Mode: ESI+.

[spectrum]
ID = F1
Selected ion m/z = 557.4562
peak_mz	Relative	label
197.0801	999	C10H13O4+
198.0834	122
557.4537	100	precursor
237.1132	87
109.1007	74	C8H13+
147.1169	60	C11H15+
181.0854	59	C10H13O3+
263.1277	57	C15H19O4+
149.1329	53	C11H17+
537.3586	48
223.0981	45
163.1480	40	C12H19+
135.1139	40
95.0850	39
123.1169	39
555.3598	39
231.1025	38
107.0851	36
151.1104	35
133.1008	34
119.0842	34
207.0977	33
121.0997	32
211.0985	31
219.1013	31
81.0711	30
-> Tentative composition C36H61O4+. Confidence 0.57. It comes off at 8.8 min.

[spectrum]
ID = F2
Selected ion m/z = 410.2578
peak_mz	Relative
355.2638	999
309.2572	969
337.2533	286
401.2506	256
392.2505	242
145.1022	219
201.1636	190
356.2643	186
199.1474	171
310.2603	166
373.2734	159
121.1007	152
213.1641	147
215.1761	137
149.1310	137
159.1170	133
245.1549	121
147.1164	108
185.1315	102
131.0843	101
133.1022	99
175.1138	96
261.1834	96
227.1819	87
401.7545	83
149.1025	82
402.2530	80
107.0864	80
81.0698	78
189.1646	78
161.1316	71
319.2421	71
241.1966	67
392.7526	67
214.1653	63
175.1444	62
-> Low-mass fragments fit 161.1316 C12H17+, 159.1170 C12H15+, 147.1164 C11H15+, 121.1007 C9H13+, 81.0698 C6H9+. No formula scored well. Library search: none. It comes off at 5.7 min.

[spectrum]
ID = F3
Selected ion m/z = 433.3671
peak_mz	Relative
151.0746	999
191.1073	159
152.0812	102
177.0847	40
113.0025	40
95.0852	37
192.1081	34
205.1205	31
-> Formula candidates: C28H49O3+ (score 0.72, explains 48%). The first would be C28H48O3 as [M+H]+. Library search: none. It comes off at 8.8 min.

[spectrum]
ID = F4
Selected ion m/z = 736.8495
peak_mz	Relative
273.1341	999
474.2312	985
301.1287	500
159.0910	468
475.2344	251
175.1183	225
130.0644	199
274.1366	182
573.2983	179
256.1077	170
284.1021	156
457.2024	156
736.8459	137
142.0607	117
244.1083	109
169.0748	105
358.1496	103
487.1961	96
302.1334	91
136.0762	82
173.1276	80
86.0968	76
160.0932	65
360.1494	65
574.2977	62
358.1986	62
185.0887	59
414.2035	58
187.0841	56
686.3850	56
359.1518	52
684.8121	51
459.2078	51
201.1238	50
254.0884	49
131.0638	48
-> Low-mass fragments fit 159.0910 C10H11N2+, 142.0607 C5H8N3O2+, 130.0644 C9H8N+, 86.0968 C5H12N+. No formula scored well. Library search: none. It comes off at 3.7 min.

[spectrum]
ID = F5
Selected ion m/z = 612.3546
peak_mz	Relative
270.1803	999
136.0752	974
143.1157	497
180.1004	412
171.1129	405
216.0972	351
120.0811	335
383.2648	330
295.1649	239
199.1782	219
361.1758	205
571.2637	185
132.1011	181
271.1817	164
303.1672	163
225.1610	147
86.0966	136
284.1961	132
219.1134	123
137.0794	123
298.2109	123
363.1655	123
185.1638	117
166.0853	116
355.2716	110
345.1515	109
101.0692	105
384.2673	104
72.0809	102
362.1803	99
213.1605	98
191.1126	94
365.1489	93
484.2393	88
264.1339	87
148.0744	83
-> Low-mass fragments fit 171.1129 C8H15N2O2+, 136.0752 C8H10NO+, 86.0966 C5H12N+, 72.0809 C4H10N+. No formula scored well. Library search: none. It comes off at 4.7 min.

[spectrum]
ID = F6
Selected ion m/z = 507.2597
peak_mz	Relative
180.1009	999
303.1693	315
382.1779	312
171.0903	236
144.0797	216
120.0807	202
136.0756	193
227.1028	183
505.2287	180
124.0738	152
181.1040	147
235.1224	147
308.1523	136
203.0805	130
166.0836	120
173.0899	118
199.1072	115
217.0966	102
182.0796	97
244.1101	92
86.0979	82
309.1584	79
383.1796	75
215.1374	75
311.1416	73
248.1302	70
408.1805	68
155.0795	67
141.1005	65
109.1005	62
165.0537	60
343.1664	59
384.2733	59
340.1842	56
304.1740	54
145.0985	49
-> Low-mass fragments fit 144.0797 C10H10N+, 136.0756 C8H10NO+, 109.1005 C8H13+. No formula scored well. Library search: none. It comes off at 4.1 min.

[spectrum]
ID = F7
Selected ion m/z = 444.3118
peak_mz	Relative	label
136.0748	999	C8H10NO+
165.0903	951	C10H13O2+
165.0544	859	C9H9O3+
182.0821	320
149.0952	197	C10H13O+
137.0776	135
147.0449	134
123.0420	94
119.0485	82	C8H7O+
187.0361	75
166.0551	74
166.0938	70
183.0876	64
163.1489	58
151.0755	55	C9H11O2+
97.1032	48
151.1484	45	C11H19+
205.1227	43	C13H17O2+
121.0976	43
-> A weak lead: FA 18:2 amide of tyrosine, C27H41NO4, [M+H]+. Confidence 0.55. It comes off at 7.3 min.

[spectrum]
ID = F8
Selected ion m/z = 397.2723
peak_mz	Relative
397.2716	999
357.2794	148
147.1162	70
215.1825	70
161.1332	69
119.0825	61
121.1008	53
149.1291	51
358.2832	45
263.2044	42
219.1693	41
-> Ion C24H38NaO3+, likely [M+Na]+ of C24H38O3; structure open. It comes off at 5.1 min.

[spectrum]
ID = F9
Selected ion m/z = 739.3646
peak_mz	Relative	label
358.1963	999	C16H28N3O6+
201.1231	512	C9H17N2O3+
229.1179	453	C10H17N2O4+
227.1027	369
136.0750	275	C8H10NO+
283.1435	275	C17H19N2O2+
199.1063	210	C9H15N2O3+
445.1929	210
359.2010	198
429.2327	164	C19H33N4O7+
330.1642	158	C14H24N3O6+
295.1629	152
243.1364	151	C16H19O2+
311.1380	150	C18H19N2O3+
261.1452	135	C12H17N6O+
120.0802	110
427.1815	98	C18H27N4O8+
229.1545	97	C11H21N2O3+
330.1294	95	C13H20N3O7+
251.1042	92	C13H11N6+
279.0974	92
215.1382	87	C10H19N2O3+
382.1763	85
312.1512	84	C9H22N5O7+
284.1443	82
340.1898	82	C21H26NO3+
739.3652	82	precursor
430.2383	80
217.0807	69	C8H13N2O5+
608.2636	68
230.1193	67
169.0955	67
141.1014	60	C7H13N2O+
132.1007	55	C6H14NO2+
298.1416	53
244.1318	52	C15H18NO2+
-> Ion C37H51N6O10+, likely [M+H]+ of C37H50N6O10; structure open. Confidence 0.88. It comes off at 3.7 min.

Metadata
Organism or sample type: Mus musculus
Instrument: impact
Method: C18 RP-UHPLC, Bruker Maxis Impact, positive mode LC-MS/MS
Keywords: GNPS, Metabolomics, mus musculus
